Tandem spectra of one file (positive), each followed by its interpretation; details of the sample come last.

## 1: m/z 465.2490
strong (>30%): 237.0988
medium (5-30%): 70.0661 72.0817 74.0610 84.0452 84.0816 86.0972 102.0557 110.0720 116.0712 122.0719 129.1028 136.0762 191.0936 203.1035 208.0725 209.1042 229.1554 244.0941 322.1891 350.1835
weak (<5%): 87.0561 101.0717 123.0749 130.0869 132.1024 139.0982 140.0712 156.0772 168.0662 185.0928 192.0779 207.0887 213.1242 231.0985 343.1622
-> Fragments with one fitting formula: 122.0719 C6H8N3+, 116.0712 C5H10NO2+, 110.0720 C5H8N3+, 102.0557 C4H8NO2+, 86.0972 C5H12N+, 84.0816 C5H10N+, 84.0452 C4H6NO+, 74.0610 C3H8NO+, 72.0817 C4H10N+, 70.0661 C4H8N+. No confident formula. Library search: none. It comes off at 8.8 min.

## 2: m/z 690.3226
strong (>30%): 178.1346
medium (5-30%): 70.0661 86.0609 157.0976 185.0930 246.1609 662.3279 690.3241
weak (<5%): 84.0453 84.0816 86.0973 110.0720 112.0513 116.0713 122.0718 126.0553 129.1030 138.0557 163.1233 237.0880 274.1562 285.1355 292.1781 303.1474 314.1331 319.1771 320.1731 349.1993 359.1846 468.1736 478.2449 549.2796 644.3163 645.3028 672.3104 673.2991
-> Mass differences fit CO to 662.3279. Fragments with one fitting formula: 86.0609 C4H8NO+, 70.0661 C4H8N+. Formula candidates: C41H44N3O7+ 0.10. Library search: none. It comes off at 8.7 min.

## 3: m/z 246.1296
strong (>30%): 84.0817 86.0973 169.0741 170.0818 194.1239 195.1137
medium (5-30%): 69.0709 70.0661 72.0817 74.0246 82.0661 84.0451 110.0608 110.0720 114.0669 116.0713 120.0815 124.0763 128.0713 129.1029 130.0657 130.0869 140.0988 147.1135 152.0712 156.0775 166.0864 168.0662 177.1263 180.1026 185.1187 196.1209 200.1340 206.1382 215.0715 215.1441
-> Fragments with one fitting formula: 156.0775 C6H10N3O2+, 147.1135 C6H15N2O2+, 128.0713 C6H10NO2+, 116.0713 C5H10NO2+, 114.0669 C4H8N3O+, 110.0720 C5H8N3+, 110.0608 C6H8NO+, 86.0973 C5H12N+, 84.0817 C5H10N+, 84.0451 C4H6NO+, 82.0661 C5H8N+, 74.0246 C2H4NO2+, 72.0817 C4H10N+, 70.0661 C4H8N+, 69.0709 C5H9+. No confident formula. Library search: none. It comes off at 8.8 min.

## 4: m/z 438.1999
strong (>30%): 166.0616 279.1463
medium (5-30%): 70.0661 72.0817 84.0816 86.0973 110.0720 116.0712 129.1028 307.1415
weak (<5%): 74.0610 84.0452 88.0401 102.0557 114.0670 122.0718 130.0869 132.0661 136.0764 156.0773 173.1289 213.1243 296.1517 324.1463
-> Fragments with one fitting formula: 116.0712 C5H10NO2+, 110.0720 C5H8N3+, 86.0973 C5H12N+, 84.0816 C5H10N+, 72.0817 C4H10N+, 70.0661 C4H8N+. Formula candidates: C19H28N5O7+ 0.15. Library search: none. It comes off at 8.7 min.

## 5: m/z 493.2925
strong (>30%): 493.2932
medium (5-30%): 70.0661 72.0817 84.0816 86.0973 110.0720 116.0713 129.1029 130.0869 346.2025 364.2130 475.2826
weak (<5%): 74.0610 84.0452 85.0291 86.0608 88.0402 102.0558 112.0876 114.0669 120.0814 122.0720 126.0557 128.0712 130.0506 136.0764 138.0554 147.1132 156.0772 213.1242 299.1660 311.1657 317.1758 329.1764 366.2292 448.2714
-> Mass differences fit H2O to 475.2826, CH3NO to 448.2714. Fragments with one fitting formula: 156.0772 C6H10N3O2+, 147.1132 C6H15N2O2+, 130.0506 C5H8NO3+, 126.0557 C6H8NO2+, 122.0720 C6H8N3+, 120.0814 C8H10N+, 116.0713 C5H10NO2+, 114.0669 C4H8N3O+, 112.0876 C5H10N3+, 102.0558 C4H8NO2+, 88.0402 C3H6NO2+, 86.0973 C5H12N+, 86.0608 C4H8NO+, 85.0291 C4H5O2+, 84.0816 C5H10N+, 84.0452 C4H6NO+, 74.0610 C3H8NO+, 72.0817 C4H10N+, 70.0661 C4H8N+. No confident formula. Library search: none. It comes off at 8.7 min.

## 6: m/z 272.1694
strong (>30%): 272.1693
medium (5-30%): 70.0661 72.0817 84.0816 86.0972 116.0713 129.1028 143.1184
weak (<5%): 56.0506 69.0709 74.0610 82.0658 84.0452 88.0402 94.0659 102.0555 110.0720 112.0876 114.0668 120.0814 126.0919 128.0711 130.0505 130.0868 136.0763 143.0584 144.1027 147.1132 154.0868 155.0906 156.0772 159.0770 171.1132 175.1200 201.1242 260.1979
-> Fragments with one fitting formula: 147.1132 C6H15N2O2+, 144.1027 C7H14NO2+, 116.0713 C5H10NO2+, 102.0555 C4H8NO2+, 94.0659 C6H8N+, 88.0402 C3H6NO2+, 86.0972 C5H12N+, 84.0816 C5H10N+, 84.0452 C4H6NO+, 82.0658 C5H8N+, 74.0610 C3H8NO+, 72.0817 C4H10N+, 70.0661 C4H8N+, 69.0709 C5H9+, 56.0506 C3H6N+. Formula candidates: C14H26NO2S+ 0.08. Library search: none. It comes off at 8.8 min.

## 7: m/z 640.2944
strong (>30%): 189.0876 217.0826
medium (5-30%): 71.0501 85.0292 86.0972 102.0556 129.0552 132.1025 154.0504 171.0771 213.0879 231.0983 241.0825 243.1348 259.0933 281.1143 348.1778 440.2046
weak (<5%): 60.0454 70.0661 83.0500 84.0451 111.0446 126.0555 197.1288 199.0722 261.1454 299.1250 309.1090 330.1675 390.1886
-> Fragments with one fitting formula: 171.0771 C7H11N2O3+, 102.0556 C4H8NO2+, 86.0972 C5H12N+, 85.0292 C4H5O2+, 71.0501 C4H7O+. No confident formula. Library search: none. It comes off at 8.8 min.

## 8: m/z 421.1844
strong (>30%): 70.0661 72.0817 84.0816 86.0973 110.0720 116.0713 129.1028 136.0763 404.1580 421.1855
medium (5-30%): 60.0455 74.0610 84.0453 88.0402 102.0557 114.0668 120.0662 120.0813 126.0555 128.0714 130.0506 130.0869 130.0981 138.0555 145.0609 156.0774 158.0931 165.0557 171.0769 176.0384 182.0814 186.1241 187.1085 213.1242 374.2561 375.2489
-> Mass differences fit NH3 to 404.1580. Fragments with one fitting formula: 171.0769 C7H11N2O3+, 158.0931 C6H12N3O2+, 156.0774 C6H10N3O2+, 145.0609 C5H9N2O3+, 130.0981 C5H12N3O+, 130.0506 C5H8NO3+, 128.0714 C6H10NO2+, 120.0813 C8H10N+, 120.0662 C4H10NO3+, 116.0713 C5H10NO2+, 114.0668 C4H8N3O+, 110.0720 C5H8N3+, 102.0557 C4H8NO2+, 88.0402 C3H6NO2+, 86.0973 C5H12N+, 84.0816 C5H10N+, 84.0453 C4H6NO+, 74.0610 C3H8NO+, 72.0817 C4H10N+, 70.0661 C4H8N+, 60.0455 C2H6NO+. Formula candidates: C18H25N6O6+ 0.44. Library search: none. It comes off at 8.8 min.

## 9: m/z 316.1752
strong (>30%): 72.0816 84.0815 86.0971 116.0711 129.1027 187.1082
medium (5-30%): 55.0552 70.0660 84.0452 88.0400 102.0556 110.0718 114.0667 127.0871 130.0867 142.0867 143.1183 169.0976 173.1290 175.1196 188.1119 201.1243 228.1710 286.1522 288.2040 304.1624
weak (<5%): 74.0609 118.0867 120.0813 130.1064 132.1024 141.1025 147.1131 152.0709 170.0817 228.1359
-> Fragments with one fitting formula: 116.0711 C5H10NO2+, 114.0667 C4H8N3O+, 110.0718 C5H8N3+, 102.0556 C4H8NO2+, 88.0400 C3H6NO2+, 86.0971 C5H12N+, 84.0815 C5H10N+, 84.0452 C4H6NO+, 72.0816 C4H10N+, 70.0660 C4H8N+, 55.0552 C4H7+. No confident formula. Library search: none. It comes off at 8.8 min.

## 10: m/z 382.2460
strong (>30%): 110.0719 [C5H8N3+] 223.1560 [C11H19N4O+] 251.1511 [C12H19N4O2+]
medium (5-30%): 70.0661 [C4H8N+] 72.0817 [C4H10N+] 84.0452 [C4H6NO+] 84.0816 [C5H10N+] 86.0972 [C5H12N+] 116.0712 [C5H10NO2+] 129.1028 [C6H13N2O+] 138.0667 [C6H8N3O+] 178.1346 [C10H16N3+] 346.2250 [C18H28N5O2+]
weak (<5%): 56.0505 60.0454 [C2H6NO+] 74.0609 83.0612 87.0561 88.0401 102.0558 114.0668 120.0814 [C8H10N+] 128.0711 130.0507 130.0869 [C6H12NO2+] 136.0763 156.0773 166.0618 206.1296 [C11H16N3O+] 234.1250 245.1866 269.1617 382.2432 [precursor]
-> [M+H]+ of C18H31N5O4; a weak lead is CCC(C)C(NC(=O)C(NC(=O)C(N)Cc1cnc[nH]1)C(C)CC)C(=O)O or something close to it. Likely class: Polypeptides. Estimated probability 0.52. It comes off at 8.7 min.
Structure candidates for C18H31N5O4 [M+H]+, most likely first: CC(C)CC(NC(=O)C(CC(C)C)NC(=O)C(N)Cc1cnc[nH]1)C(=O)O, p=0.16; CCC(C)C(NC(=O)C(CC(C)C)NC(=O)C(N)Cc1cnc[nH]1)C(=O)O, p=0.08; CCC(C)C(NC(=O)C(NC(=O)C(N)Cc1cnc[nH]1)C(C)CC)C(=O)O, p=0.08; CCC(C)C(NC(=O)C(N)Cc1cnc[nH]1)C(=O)NC(CC(C)C)C(=O)O, p=0.06; other, p=0.62

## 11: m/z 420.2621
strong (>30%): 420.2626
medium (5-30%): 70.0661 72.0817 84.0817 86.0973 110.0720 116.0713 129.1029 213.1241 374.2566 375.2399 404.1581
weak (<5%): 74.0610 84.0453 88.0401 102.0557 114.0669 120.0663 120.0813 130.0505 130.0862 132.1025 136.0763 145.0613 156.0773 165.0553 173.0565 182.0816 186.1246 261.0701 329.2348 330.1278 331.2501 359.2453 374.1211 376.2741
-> Mass differences fit CO2 to 376.2741, CH2O2 to 374.2566. Fragments with one fitting formula: 173.0565 C6H9N2O4+, 156.0773 C6H10N3O2+, 145.0613 C5H9N2O3+, 130.0505 C5H8NO3+, 120.0813 C8H10N+, 120.0663 C4H10NO3+, 116.0713 C5H10NO2+, 114.0669 C4H8N3O+, 110.0720 C5H8N3+, 102.0557 C4H8NO2+, 88.0401 C3H6NO2+, 86.0973 C5H12N+, 84.0817 C5H10N+, 84.0453 C4H6NO+, 74.0610 C3H8NO+, 72.0817 C4H10N+, 70.0661 C4H8N+. Formula candidates: C21H34N5O4+ 0.35. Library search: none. It comes off at 8.8 min.

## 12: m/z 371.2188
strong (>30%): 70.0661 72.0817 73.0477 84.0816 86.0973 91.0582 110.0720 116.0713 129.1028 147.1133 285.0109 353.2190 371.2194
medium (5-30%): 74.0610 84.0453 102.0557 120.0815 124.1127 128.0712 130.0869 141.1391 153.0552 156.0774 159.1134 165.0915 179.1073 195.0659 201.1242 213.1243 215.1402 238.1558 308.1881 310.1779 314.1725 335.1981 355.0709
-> Mass differences fit 2 H2O to 335.1981. Fragments with one fitting formula: 156.0774 C6H10N3O2+, 147.1133 C6H15N2O2+, 141.1391 C8H17N2+, 124.1127 C8H14N+, 120.0815 C8H10N+, 116.0713 C5H10NO2+, 102.0557 C4H8NO2+, 86.0973 C5H12N+, 84.0816 C5H10N+, 84.0453 C4H6NO+, 74.0610 C3H8NO+, 72.0817 C4H10N+, 70.0661 C4H8N+. Formula candidates: C18H31N2O6+ 0.21. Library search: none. It comes off at 8.9 min.

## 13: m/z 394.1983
strong (>30%): 70.0661 [C4H8N+] 72.0817 [C4H10N+] 84.0816 [C5H10N+] 86.0973 [C5H12N+] 100.0765 [C5H10NO+] 116.0712 [C5H10NO2+] 129.1028 [C6H13N2O+] 136.0762 [C8H10NO+] 163.0396 [C9H7O3+] 187.1449 [C9H19N2O2+] 188.1765 [C9H22N3O+]
medium (5-30%): 56.0505 [C3H6N+] 60.0454 [C2H6NO+] 74.0610 [C3H8NO+] 84.0452 [C4H6NO+] 88.0401 [C3H6NO2+] 101.0717 [C4H9N2O+] 102.0557 [C4H8NO2+] 110.0720 [C5H8N3+] 114.0668 [C4H8N3O+] 117.1028 [C5H13N2O+] 120.0814 [C8H10N+] 122.0718 [C6H8N3+] 127.0872 [C6H11N2O+] 128.0712 [C6H10NO2+] 130.0504 [C5H8NO3+] 130.0869 [C6H12NO2+] 143.1186 [C7H15N2O+] 147.1135 [C6H15N2O2+] 156.0773 [C6H10N3O2+] 171.1498 [C9H19N2O+] 201.1241 [C9H17N2O3+] 215.1395 [C10H19N2O3+] 232.1663 [C10H22N3O3+] 279.1371 [C17H17N3O+•] 350.2094 [C18H28N3O4+]
-> Best ion formula, uncertain: C19H28N3O6+. Likely class: Carboxylic acids and derivatives. Estimated probability 0.54. It comes off at 8.8 min.

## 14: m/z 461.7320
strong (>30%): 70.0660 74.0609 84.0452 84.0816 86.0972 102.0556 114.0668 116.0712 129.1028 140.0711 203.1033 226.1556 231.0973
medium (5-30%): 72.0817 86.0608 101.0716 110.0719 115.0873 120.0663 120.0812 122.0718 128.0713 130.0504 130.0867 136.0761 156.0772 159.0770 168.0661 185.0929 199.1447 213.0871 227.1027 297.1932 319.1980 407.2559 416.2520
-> Fragments with one fitting formula: 159.0770 C6H11N2O3+, 156.0772 C6H10N3O2+, 130.0504 C5H8NO3+, 122.0718 C6H8N3+, 120.0812 C8H10N+, 120.0663 C4H10NO3+, 116.0712 C5H10NO2+, 115.0873 C5H11N2O+, 114.0668 C4H8N3O+, 110.0719 C5H8N3+, 102.0556 C4H8NO2+, 101.0716 C4H9N2O+, 86.0972 C5H12N+, 86.0608 C4H8NO+, 84.0816 C5H10N+, 84.0452 C4H6NO+, 74.0609 C3H8NO+, 72.0817 C4H10N+, 70.0660 C4H8N+. No confident formula. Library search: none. It comes off at 8.8 min.

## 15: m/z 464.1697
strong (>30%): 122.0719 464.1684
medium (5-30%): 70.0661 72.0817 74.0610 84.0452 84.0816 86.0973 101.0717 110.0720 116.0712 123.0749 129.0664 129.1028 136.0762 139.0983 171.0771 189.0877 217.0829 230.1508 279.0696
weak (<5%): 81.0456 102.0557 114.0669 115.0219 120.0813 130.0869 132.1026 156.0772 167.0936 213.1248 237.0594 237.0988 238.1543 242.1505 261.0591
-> Fragments with one fitting formula: 171.0771 C7H11N2O3+, 139.0983 C6H11N4+, 129.0664 C5H9N2O2+, 122.0719 C6H8N3+, 116.0712 C5H10NO2+, 110.0720 C5H8N3+, 101.0717 C4H9N2O+, 86.0973 C5H12N+, 84.0816 C5H10N+, 84.0452 C4H6NO+, 74.0610 C3H8NO+, 72.0817 C4H10N+, 70.0661 C4H8N+. No confident formula. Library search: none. It comes off at 8.8 min.

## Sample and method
Source: Mus musculus
Mass spectrometer: Q-Exactive
Study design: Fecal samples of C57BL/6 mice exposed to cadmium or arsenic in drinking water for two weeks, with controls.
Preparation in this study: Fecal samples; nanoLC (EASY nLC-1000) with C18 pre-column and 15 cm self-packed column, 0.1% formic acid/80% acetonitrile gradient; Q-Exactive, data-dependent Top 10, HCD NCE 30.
Sample: time: 2 weeks exposure; strain: C57BL/6; method: nanoLC Q-Exactive positive DDA; material: feces; medium: drinking water
Data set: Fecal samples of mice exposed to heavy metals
